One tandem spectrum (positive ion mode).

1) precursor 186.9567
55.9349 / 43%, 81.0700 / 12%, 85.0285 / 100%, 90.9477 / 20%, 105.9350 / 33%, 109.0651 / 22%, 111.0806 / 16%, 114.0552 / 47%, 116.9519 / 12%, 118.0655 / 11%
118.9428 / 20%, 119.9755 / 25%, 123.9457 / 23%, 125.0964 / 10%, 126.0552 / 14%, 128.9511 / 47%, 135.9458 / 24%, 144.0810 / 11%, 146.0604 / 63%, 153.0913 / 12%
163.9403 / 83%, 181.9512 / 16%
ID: Likely iron adduct ion: FeC4H5NO4+. (p = 0.87). Elutes at 80 s.

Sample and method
Sample origin: Homo sapiens
MS platform: Q Exactive
Study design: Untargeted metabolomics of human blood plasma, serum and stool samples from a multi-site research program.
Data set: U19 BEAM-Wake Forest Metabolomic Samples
